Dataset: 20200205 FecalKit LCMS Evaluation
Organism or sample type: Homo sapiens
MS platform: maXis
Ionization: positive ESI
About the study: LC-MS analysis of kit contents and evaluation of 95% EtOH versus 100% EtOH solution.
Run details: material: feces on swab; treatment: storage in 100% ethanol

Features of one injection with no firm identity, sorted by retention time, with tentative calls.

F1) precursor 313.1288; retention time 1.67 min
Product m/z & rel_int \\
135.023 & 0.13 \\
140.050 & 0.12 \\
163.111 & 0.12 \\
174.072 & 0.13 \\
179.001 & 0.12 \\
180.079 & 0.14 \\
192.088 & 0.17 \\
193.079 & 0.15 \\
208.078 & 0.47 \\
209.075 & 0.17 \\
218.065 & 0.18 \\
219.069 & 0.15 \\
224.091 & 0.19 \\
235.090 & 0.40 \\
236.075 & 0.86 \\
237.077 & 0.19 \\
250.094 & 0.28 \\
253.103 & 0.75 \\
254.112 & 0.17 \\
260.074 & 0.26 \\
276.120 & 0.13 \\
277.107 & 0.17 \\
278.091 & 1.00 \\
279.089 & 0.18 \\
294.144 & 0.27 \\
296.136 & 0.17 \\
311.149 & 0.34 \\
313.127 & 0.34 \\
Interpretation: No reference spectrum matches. Formula: undetermined. Precursor loses H2O + NH3 to 278.091, 2 H2O to 277.107.

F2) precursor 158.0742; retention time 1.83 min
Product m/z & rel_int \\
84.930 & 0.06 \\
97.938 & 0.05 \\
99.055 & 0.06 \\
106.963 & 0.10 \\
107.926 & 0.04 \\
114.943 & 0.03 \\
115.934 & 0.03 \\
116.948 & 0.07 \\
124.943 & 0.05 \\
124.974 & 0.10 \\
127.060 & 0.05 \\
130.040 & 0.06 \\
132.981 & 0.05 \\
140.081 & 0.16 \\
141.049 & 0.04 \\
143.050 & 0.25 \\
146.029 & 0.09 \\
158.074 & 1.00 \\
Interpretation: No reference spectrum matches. Formula: undetermined.

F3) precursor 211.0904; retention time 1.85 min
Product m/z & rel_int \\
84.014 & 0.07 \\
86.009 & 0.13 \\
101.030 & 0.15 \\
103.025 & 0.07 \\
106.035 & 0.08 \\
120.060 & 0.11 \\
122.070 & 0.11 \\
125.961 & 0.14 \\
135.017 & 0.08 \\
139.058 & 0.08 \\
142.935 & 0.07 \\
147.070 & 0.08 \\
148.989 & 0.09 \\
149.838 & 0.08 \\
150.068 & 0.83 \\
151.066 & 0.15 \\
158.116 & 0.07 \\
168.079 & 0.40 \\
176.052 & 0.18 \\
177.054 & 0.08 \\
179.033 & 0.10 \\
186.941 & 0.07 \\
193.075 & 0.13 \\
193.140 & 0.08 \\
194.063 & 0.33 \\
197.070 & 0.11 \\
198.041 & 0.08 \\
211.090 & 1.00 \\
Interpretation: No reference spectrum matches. Formula: undetermined. Precursor loses NH3 to 194.063, H2O + NH3 to 176.052.
